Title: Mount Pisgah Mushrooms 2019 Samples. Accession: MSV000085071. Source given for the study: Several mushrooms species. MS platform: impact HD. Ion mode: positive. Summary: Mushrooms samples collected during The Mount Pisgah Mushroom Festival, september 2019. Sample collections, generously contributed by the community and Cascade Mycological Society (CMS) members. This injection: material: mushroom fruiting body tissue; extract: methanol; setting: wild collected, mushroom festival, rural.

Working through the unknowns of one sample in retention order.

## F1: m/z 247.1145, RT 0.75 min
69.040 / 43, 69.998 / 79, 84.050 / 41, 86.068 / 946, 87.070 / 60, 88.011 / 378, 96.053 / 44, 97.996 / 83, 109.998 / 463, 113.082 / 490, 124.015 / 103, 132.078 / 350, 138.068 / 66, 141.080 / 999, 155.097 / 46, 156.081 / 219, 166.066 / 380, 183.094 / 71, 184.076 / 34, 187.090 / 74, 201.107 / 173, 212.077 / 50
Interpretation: Low-mass fragments fit 113.082 C4H9N4+. Formula: undetermined. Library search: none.

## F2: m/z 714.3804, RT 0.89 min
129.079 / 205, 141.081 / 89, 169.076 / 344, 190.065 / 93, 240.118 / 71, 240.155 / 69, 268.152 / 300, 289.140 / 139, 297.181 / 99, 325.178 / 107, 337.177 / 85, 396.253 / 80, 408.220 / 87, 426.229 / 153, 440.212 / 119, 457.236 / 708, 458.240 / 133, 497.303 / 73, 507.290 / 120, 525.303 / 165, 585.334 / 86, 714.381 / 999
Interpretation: Losses from the precursor: C5H7NO3 to 585.334. Formula: undetermined. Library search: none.

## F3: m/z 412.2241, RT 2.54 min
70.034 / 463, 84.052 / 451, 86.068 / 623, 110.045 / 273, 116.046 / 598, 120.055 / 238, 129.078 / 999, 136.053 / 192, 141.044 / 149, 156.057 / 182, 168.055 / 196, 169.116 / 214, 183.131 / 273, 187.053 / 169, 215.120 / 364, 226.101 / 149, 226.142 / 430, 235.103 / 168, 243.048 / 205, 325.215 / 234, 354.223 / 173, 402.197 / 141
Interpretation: Low-mass fragments fit 168.055 C10H6N3+, 120.055 C6H6N3+. Formula: undetermined. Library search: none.

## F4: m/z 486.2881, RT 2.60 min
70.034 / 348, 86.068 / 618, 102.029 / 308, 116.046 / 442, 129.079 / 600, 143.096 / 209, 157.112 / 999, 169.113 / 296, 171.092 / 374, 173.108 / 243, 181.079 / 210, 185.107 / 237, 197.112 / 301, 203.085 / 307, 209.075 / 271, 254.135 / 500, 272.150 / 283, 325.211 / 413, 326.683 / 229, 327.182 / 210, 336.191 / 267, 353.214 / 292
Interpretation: Low-mass fragments fit 171.092 C11H11N2+. Formula: undetermined. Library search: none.

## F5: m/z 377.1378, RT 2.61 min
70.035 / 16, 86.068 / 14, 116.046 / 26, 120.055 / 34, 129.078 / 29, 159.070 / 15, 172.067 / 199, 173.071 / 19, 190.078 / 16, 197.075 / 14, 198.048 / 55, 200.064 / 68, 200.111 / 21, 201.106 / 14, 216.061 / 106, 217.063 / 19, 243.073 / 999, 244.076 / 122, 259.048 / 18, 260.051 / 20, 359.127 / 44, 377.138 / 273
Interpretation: Tentative formulas, best first: C15H25N2O7S+ 0.21. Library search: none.

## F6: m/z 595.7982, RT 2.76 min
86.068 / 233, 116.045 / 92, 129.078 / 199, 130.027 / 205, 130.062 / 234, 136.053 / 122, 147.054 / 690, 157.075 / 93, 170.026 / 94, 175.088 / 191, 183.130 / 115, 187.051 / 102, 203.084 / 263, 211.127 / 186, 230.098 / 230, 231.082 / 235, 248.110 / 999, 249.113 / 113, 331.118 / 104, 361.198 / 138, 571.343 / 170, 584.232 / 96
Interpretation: Low-mass fragments fit 157.075 C10H9N2+. Formula: undetermined. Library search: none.

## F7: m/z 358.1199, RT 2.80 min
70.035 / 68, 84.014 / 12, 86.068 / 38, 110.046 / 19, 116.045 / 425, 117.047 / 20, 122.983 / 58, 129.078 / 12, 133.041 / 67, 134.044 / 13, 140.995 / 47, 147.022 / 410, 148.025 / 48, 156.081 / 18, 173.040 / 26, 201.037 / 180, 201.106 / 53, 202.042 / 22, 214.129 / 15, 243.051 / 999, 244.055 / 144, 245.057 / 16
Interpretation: Ion formula probably C21H16N3O3+. This scan alone may not settle the call. Some main peaks are unassigned, so the spectrum may be mixed.

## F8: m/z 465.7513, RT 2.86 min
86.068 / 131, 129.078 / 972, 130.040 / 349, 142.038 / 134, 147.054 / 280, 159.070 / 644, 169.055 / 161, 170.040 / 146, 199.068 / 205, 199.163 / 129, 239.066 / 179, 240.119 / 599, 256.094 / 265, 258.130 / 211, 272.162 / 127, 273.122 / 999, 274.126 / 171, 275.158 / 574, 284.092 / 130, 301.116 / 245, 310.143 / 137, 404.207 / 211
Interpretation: Formula: undetermined. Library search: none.

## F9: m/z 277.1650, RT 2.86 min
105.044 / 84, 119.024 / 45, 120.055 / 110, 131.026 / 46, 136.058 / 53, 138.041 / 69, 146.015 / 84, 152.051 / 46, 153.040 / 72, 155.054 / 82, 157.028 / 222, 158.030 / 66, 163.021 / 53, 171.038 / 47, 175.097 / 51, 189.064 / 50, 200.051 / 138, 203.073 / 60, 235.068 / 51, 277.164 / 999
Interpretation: Low-mass fragments fit 120.055 C6H6N3+, 105.044 C6H5N2+. Formula: undetermined. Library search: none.

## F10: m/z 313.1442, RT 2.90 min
84.051 / 71, 86.069 / 106, 91.029 / 66, 95.021 / 57, 103.028 / 131, 120.056 / 999 C8H8O+•, 129.081 / 48, 132.059 / 44, 156.116 / 103, 170.044 / 45, 188.055 / 50, 214.108 / 48, 227.047 / 43, 238.069 / 52, 249.068 / 64, 251.082 / 64, 311.170 / 124
Interpretation: Ion formula probably C19H21O4+. This ion alone may not settle the call. (p = 0.63)

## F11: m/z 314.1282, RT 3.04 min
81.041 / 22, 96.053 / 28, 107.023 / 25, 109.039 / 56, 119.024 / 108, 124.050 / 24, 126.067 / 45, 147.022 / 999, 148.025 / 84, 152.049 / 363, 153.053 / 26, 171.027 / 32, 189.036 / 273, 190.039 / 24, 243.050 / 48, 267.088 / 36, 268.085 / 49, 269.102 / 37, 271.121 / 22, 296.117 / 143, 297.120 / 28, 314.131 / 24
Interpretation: Losses from the precursor: H2O to 296.117. Low-mass fragments fit 109.039 C5H5N2O+. Formula: undetermined. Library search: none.

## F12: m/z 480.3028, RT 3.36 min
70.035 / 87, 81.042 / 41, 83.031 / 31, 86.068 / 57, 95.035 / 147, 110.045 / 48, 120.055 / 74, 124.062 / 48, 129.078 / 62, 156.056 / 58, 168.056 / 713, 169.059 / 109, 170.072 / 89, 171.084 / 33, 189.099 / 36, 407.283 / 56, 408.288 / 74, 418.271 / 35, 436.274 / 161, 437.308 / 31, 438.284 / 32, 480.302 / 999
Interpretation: Low-mass fragments fit 156.056 C9H6N3+, 120.055 C6H6N3+, 95.035 C3H3N4+. Formula: undetermined. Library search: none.

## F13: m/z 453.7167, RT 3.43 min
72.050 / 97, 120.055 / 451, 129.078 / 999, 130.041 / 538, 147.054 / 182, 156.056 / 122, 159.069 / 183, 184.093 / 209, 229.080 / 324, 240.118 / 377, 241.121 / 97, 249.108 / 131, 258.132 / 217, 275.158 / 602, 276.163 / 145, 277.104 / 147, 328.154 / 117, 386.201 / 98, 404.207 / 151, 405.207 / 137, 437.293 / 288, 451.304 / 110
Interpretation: Low-mass fragments fit 156.056 C9H6N3+, 120.055 C6H6N3+. Formula: undetermined. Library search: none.

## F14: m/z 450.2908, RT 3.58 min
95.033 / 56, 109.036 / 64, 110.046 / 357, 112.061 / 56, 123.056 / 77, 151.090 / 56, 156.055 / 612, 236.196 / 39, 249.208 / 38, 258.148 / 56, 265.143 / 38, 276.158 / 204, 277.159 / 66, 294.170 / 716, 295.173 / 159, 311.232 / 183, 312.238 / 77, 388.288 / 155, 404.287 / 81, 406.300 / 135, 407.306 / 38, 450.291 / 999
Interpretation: Losses from the precursor: CO2 to 406.300. Low-mass fragments fit 156.055 C9H6N3+. Formula: undetermined. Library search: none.

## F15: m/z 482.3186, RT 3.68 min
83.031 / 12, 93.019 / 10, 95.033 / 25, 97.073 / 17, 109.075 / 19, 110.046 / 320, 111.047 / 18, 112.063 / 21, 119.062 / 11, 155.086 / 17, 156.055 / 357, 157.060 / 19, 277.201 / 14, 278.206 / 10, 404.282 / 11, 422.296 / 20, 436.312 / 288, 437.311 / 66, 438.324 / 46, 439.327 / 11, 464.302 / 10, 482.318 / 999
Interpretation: Losses from the precursor: CH2O2 to 436.312. Low-mass fragments fit 156.055 C9H6N3+, 109.075 C6H9N2+. Formula: undetermined. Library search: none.

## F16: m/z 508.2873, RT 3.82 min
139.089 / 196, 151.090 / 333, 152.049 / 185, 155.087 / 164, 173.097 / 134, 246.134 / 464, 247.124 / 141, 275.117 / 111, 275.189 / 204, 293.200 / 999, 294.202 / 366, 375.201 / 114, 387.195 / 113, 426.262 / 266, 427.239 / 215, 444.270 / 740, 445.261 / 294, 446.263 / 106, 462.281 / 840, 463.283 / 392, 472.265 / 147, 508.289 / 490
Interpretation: Losses from the precursor: 2 H2O to 472.265, CH2O2 to 462.281, CH2O2 + H2O to 444.270. Formula: undetermined. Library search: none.

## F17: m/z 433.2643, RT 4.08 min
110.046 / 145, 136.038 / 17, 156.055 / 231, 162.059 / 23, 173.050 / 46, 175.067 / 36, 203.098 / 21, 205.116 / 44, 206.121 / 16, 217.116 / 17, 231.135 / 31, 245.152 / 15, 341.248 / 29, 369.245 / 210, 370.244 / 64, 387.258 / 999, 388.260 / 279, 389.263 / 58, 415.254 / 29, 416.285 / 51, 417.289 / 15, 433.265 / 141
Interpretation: Losses from the precursor: CH2O2 to 387.258. Low-mass fragments fit 156.055 C9H6N3+. Formula: undetermined. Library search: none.

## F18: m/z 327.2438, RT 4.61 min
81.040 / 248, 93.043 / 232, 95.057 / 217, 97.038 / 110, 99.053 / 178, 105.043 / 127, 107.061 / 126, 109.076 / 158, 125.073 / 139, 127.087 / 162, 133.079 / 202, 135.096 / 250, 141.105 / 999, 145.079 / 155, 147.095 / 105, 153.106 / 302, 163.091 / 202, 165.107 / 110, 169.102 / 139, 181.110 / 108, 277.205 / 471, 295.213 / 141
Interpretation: Low-mass fragments fit 169.102 C13H13+, 127.087 C6H11N2O+, 109.076 C6H9N2+, 107.061 C6H7N2+. Formula: undetermined. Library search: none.

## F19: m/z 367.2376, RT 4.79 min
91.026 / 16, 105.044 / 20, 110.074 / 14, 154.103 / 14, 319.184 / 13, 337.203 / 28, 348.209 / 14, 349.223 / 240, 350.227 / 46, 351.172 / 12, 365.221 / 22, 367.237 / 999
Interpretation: Ion formula probably C23H31N2O2+. This scan alone may not settle the call.

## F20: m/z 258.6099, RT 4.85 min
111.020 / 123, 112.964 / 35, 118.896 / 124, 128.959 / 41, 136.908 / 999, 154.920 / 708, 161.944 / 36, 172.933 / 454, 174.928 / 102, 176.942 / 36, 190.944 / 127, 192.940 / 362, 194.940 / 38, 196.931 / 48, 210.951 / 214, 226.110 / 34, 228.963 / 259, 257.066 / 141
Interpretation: Reads as inorganic or metal-containing ion. (p = 0.80)

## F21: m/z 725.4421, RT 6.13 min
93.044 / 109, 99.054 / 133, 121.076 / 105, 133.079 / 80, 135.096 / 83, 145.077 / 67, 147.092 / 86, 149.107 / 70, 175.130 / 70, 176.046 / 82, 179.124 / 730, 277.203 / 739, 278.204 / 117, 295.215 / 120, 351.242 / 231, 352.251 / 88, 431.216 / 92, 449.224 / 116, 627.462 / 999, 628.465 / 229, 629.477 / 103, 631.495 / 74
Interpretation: Losses from the precursor: H3PO4 to 627.462. Low-mass fragments fit 149.107 C9H13N2+, 147.092 C9H11N2+, 121.076 C7H9N2+. Formula: undetermined. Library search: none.

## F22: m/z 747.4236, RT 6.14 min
80.917 / 59, 89.031 / 62, 133.075 / 59, 162.031 / 53, 277.207 / 64, 337.257 / 117 C17H37O6+, 339.280 / 64, 493.381 / 126, 531.404 / 73, 533.420 / 55, 633.446 / 379, 634.455 / 147, 635.460 / 87, 636.477 / 55, 646.469 / 81, 649.447 / 999 C39H62NaO6+ loss of H3PO4, 650.458 / 260, 651.461 / 205 C39H64NaO6+ loss of HO4P, 731.431 / 148, 734.444 / 80, 745.434 / 77, 747.417 / 215 precursor
Interpretation: Tentatively the lipid PA 36:6;O2 (C39H65O10P, [M+Na]+). (p = 0.51)
